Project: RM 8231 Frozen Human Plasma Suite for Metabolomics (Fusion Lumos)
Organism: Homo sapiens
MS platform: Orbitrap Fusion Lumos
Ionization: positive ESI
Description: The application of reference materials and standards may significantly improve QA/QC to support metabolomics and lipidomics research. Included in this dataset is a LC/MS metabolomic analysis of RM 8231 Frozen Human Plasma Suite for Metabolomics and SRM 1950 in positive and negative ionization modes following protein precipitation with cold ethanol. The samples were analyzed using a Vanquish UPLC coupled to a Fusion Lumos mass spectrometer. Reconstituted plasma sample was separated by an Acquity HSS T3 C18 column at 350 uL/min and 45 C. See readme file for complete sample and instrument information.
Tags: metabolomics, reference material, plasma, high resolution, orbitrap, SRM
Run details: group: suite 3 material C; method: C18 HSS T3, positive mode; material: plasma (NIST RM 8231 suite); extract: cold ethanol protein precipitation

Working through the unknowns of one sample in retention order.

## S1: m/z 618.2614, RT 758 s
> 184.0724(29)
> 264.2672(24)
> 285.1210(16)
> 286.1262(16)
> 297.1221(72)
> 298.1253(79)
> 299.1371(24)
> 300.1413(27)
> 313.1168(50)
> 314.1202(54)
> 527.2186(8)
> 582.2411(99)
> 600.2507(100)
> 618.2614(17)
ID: Tentative composition C33H37N4O8+. What was isolated is the M+1 isotope of that ion.

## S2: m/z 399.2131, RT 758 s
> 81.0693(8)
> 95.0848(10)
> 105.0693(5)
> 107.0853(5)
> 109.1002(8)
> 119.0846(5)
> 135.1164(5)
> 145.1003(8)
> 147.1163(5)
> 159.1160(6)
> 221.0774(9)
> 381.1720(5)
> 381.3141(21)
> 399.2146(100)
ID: Low-mass fragments fit 159.1160 C12H15+, 147.1163 C11H15+, 145.1003 C11H13+, 119.0846 C9H11+, 109.1002 C8H13+, 105.0693 C8H9+, 95.0848 C7H11+, 81.0693 C6H9+.

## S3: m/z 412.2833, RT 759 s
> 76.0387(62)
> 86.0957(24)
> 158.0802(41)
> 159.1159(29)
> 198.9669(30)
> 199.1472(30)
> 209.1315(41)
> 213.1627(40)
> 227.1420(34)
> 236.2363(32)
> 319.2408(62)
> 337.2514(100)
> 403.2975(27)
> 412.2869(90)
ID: Mass differences fit C2H5NO2 to 337.2514. Low-mass fragments fit 159.1159 C12H15+, 158.0802 C7H12NO3+, 86.0957 C5H12N+, 76.0387 C2H6NO2+.

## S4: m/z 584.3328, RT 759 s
> 60.0804(6) (C3H10N+)
> 86.0959(20) (C5H12N+)
> 104.1064(78) (C5H14NO+)
> 124.9992(6) (C2H6O4P+)
> 184.0725(100) (C5H15NO4P+)
> 525.2524(4)
> 566.3212(8) (C30H49NO7P+ (H2O lost))
ID: A weak lead: LPC 22:6;O, C30H50NO8P, [M+H]+.

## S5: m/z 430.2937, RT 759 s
> 60.0803(38) (C3H10N+)
> 73.0463(26)
> 76.0387(77) (C2H6NO2+)
> 91.0566(28)
> 158.0802(44) (C7H12NO3+)
> 159.1160(33) (C12H15+)
> 199.1473(35) (C15H19+)
> 209.1315(46) (C16H17+)
> 213.1629(46) (C16H21+)
> 225.1624(27) (C17H21+)
> 227.1419(39) (C16H19O+)
> 319.2409(62)
> 337.2516(100)
> 412.2833(94)
ID: The ion is C26H40NO4+.

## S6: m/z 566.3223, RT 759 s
> 60.0803(5) (C3H10N+)
> 86.0957(19) (C5H12N+)
> 104.1063(65) (C5H14NO+)
> 124.9991(7) (C2H6O4P+)
> 184.0726(100) (C5H15NO4P+)
> 566.3294(6)
ID: A weak lead: PC 22:5, C30H50NO8P, [M+H-H2O]+.

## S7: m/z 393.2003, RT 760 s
> 57.0697(5) (C4H9+)
> 89.0594(19) (C4H9O2+)
> 185.1143(50) (C8H18NaO3+)
> 249.0854(87) (C8H19NaO5P+)
> 291.1201(4)
> 305.1479(18)
> 393.2000(100) (C16H35NaO7P+ (precursor))
ID: Tentatively bis[2-(2-butoxyethoxy)ethyl] hydrogen phosphite, CCCCOCCOCCOP(O)OCCOCCOCCCC (C16H35O7P, [M+Na]+).
Candidates for C16H35O7P [M+Na]+, with the chance of each: bis[2-(2-butoxyethoxy)ethyl] hydrogen phosphite, CCCCOCCOCCOP(O)OCCOCCOCCCC: 0.64; not listed: 0.36

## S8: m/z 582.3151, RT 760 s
> 86.0954(24) (C5H12N+)
> 104.1058(100) (C5H14NO+)
> 146.9804(18) (C2H5NaO4P+)
> 399.2490(21)
> 523.2409(49) (C25H41NaO8P+ (C3H9N lost))
ID: A weak lead: PC 20:3, C28H50NO8P, [M+Na]+.

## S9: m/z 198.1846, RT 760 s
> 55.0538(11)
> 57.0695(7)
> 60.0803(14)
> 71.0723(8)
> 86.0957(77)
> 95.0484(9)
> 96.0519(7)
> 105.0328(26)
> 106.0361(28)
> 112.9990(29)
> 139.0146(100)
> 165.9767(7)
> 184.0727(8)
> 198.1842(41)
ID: The ion is C12H24NO+. A better scan would help confirm this.

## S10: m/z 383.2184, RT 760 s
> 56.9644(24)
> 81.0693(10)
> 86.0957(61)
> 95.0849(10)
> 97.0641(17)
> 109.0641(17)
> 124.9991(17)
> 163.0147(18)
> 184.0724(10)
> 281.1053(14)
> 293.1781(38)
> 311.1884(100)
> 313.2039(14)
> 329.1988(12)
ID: Low-mass fragments fit 109.0641 C7H9O+, 97.0641 C6H9O+, 95.0849 C7H11+, 86.0957 C5H12N+, 81.0693 C6H9+.

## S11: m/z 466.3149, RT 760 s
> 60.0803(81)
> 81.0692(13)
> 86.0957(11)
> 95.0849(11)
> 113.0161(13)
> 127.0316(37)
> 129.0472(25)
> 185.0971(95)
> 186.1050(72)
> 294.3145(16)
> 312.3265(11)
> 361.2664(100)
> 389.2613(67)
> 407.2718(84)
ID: Tentative composition C26H44NO6+. This ion alone may not settle the call.

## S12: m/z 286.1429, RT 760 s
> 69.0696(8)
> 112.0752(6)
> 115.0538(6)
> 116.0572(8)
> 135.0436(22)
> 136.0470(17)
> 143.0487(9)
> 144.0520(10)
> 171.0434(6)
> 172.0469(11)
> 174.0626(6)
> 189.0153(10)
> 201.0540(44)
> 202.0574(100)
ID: The ion is C17H20NO3+. Much of the strong signal is not assigned to this ion.

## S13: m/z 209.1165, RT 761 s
> 55.0541(6) (C4H7+)
> 57.0697(48) (C4H9+)
> 65.0384(11) (C5H5+)
> 69.0696(5) (C5H9+)
> 71.0853(5) (C5H11+)
> 79.0539(6) (C6H7+)
> 93.0332(8) (C6H5O+)
> 107.0488(5) (C7H7O+)
> 121.0280(23) (C7H5O2+ (C5H12O lost))
> 135.0437(83) (C8H7O2+ (C4H10O lost))
> 139.0385(84) (C7H7O3+ (C5H10 lost))
> 153.0543(100) (C8H9O3+ (C4H8 lost))
> 194.1298(10)
> 209.1168(89) (C12H17O3+ (precursor))
ID: Ion C12H17O3+, likely [M+H]+ of C12H16O3; structure open.

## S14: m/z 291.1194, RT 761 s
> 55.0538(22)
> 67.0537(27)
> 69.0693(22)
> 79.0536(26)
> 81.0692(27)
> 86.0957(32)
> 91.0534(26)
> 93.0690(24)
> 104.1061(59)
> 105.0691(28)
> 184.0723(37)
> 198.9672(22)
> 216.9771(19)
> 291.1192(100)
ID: Low-mass fragments fit 105.0691 C8H9+, 104.1061 C5H14NO+, 93.0690 C7H9+, 91.0534 C7H7+, 86.0957 C5H12N+, 81.0692 C6H9+, 79.0536 C6H7+, 69.0693 C5H9+, 67.0537 C5H7+, 55.0538 C4H7+.

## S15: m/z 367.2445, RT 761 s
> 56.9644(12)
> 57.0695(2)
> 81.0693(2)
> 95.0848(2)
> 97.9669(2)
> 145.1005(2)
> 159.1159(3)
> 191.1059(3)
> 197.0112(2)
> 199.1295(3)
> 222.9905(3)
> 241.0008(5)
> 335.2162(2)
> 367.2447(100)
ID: Mass differences fit CH4O to 335.2162. Low-mass fragments fit 159.1159 C12H15+, 145.1005 C11H13+, 95.0848 C7H11+, 81.0693 C6H9+, 57.0695 C4H9+.

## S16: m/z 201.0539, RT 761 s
> 115.0538(100) (C9H7+ (C3H2O3 lost))
> 117.0694(4)
> 131.0851(3)
> 143.0487(39) (C10H7O+ (C2H2O2 lost))
> 159.0436(7) (C10H7O2+ (C2H2O lost))
> 171.0435(19) (C11H7O2+ (CH2O lost))
> 173.0592(6) (C11H9O2+ (CO lost))
> 201.0540(58) (C12H9O3+ (precursor))
ID: The ion is C12H9O3+.
Candidates, with the chance of each: Piperic Acid, O=C(O)C=CC=Cc1ccc2c(c1)OCO2 as [M+H-H2O]+: 0.30; 4-(1,3-benzodioxol-5-ylmethylidene)cyclobut-2-en-1-one, O=C1C=CC1=Cc1ccc2c(c1)OCO2 as [M+H]+: 0.03; not listed: 0.67

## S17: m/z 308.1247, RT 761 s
> 57.0694(100) (C4H9+)
> 102.0905(7) (C5H12NO+)
> 123.0544(6)
> 207.1118(29)
> 224.1384(24)
> 308.1248(18) (C17H19NNaO3+ (precursor))
ID: Likely Piperine, O=C(C=CC=Cc1ccc2c(c1)OCO2)N1CCCCC1 (C17H19NO3, [M+Na]+).
Candidates for C17H19NO3 [M+Na]+, with the chance of each: Piperine, O=C(C=CC=Cc1ccc2c(c1)OCO2)N1CCCCC1: 0.80; not listed: 0.20

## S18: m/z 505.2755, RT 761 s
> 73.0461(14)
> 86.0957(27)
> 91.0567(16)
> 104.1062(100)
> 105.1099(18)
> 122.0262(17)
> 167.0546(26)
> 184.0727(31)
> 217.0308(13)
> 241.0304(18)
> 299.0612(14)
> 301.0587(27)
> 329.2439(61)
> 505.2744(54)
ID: Mass differences fit C6H8O6 to 329.2439. Low-mass fragments fit 104.1062 C5H14NO+, 86.0957 C5H12N+.

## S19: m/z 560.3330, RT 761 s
> 60.0805(5) (C3H10N+)
> 86.0959(16) (C5H12N+)
> 104.1064(66) (C5H14NO+)
> 124.9992(5) (C2H6O4P+)
> 184.0726(100) (C5H15NO4P+)
> 544.3369(12)
ID: Ion C28H51NO8P+, likely [M+H]+ of C28H50NO8P; structure open.

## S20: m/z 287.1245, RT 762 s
> 55.0540(7) (C4H7+)
> 57.0695(13) (C4H9+)
> 69.0695(14) (C5H9+)
> 95.0848(8) (C7H11+)
> 109.1006(8) (C8H13+)
> 119.0847(7) (C9H11+)
> 135.0435(12) (C8H7O2+)
> 144.0526(6)
> 145.0167(9)
> 147.1162(8) (C11H15+)
> 163.0264(11)
> 189.0148(100) (C8H6NaO4+ (C7H14 lost))
> 201.0538(18)
> 202.0569(49)
ID: Tentative composition C15H20NaO4+. The call may need more than this one scan.

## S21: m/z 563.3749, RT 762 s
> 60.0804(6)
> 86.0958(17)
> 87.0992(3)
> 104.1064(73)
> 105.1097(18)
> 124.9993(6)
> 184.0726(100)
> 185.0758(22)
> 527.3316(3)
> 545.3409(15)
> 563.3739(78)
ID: Low-mass fragments fit 104.1064 C5H14NO+, 86.0958 C5H12N+, 60.0804 C3H10N+.

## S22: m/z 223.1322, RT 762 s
> 55.0538(49) (C4H7+)
> 57.0694(73) (C4H9+)
> 69.0693(61) (C5H9+)
> 73.0642(66) (C4H9O+)
> 79.0534(55) (C6H7+)
> 81.0692(63) (C6H9+)
> 93.0691(83) (C7H9+)
> 95.0847(68) (C7H11+)
> 107.0848(100) (C8H11+)
> 121.1003(58) (C9H13+)
> 135.0430(53) (C8H7O2+ (C5H12O lost))
> 135.1160(97) (C10H15+ (C3H4O3 lost))
> 181.1003(46)
> 209.0109(69)
ID: Ion C13H19O3+, likely [M+H]+ of C13H18O3; structure open.

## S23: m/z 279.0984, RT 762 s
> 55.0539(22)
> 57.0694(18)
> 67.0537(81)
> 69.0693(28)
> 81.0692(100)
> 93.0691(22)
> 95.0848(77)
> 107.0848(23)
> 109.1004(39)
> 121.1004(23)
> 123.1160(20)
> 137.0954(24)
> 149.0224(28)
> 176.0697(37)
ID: Formula candidates: C11H20O6P+ 0.54; C16H16NaO3+ 0.09. The first would be C11H19O6P as [M+H]+. Under C11H20O6P+: fragment formulas: 149.0224 C8H5O3+, 137.0954 C9H13O+, 123.1160 C9H15+, 121.1004 C9H13+, 109.1004 C8H13+, 107.0848 C8H11+, 95.0848 C7H11+, 93.0691 C7H9+, 81.0692 C6H9+, 69.0693 C5H9+, 67.0537 C5H7+, 57.0694 C4H9+, 55.0539 C4H7+.

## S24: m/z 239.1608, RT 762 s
> 55.0538(21) (C4H7+)
> 57.0695(38) (C4H9+)
> 67.0538(18) (C5H7+)
> 69.0693(23) (C5H9+)
> 81.0693(27) (C6H9+)
> 95.0849(38) (C7H11+)
> 155.0849(27)
> 169.1002(23)
> 183.1156(23)
> 197.1312(15)
> 225.0415(53)
> 225.0616(20)
> 227.0208(24)
> 239.1608(100) (C12H24NaO3+ (precursor))
ID: Ion C12H24NaO3+, likely [M+Na]+ of C12H24O3; structure open.

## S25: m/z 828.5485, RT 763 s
> 57.0696(10) (C4H9+)
> 71.0725(11)
> 71.0851(8) (C5H11+)
> 86.0959(68) (C5H12N+)
> 87.0993(13)
> 91.0537(10) (C7H7+)
> 95.0850(9) (C7H11+)
> 146.9811(100) (C2H5NaO4P+)
> 147.9845(8)
> 148.9853(8)
> 184.0726(47)
> 646.4858(11)
> 647.4897(48)
> 771.4803(9)
ID: Ion C46H80NNaO8P+, likely [M+Na]+ of C46H80NO8P; structure open. Likely class: Glycerophospholipids.

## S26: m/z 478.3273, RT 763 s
> 57.0697(9) (C4H9+)
> 71.0726(9)
> 71.0852(7) (C5H11+)
> 81.0695(3)
> 85.1008(5) (C6H13+)
> 86.0960(97) (C5H12N+)
> 95.0851(5) (C7H11+)
> 124.9993(23) (C2H6O4P+)
> 163.0150(34) (C5H8O4P+)
> 181.0255(8) (C5H10O5P+)
> 184.0727(10) (C5H15NO4P+)
> 283.2625(3)
> 419.2545(17)
> 478.3274(100) (C24H49NO6P+ (precursor))
ID: A weak lead: LPC 16:0, C24H50NO7P, [M+H-H2O]+.

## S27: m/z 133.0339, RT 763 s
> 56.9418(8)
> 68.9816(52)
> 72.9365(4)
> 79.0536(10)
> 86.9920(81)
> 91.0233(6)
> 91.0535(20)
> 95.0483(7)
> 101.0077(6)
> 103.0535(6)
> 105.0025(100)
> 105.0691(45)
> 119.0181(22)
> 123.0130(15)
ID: Probably not a sample metabolite as such: magnesium adduct ion, MgC3H9O4+.

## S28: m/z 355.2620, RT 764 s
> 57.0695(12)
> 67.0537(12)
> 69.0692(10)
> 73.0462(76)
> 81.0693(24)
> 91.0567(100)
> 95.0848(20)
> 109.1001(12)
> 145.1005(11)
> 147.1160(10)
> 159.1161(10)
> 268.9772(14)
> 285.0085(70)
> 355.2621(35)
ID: The ion is C24H35O2+. A better scan would help confirm this. Much of the strong signal is not assigned to this ion.

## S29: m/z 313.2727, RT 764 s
> 57.0329(31) (C3H5O+)
> 57.0693(100) (C4H9+)
> 67.0536(23) (C5H7+)
> 69.0692(29) (C5H9+)
> 71.0848(65) (C5H11+)
> 81.0691(34) (C6H9+)
> 83.0847(22) (C6H11+)
> 85.1003(39) (C6H13+)
> 95.0846(40) (C7H11+)
> 109.1001(19) (C8H13+)
> 228.0728(21)
> 283.0290(29)
> 299.0604(75)
> 313.2723(42) (C19H37O3+ (precursor))
ID: Likely the lipid MG 16:0 (C19H38O4, [M+H-H2O]+).
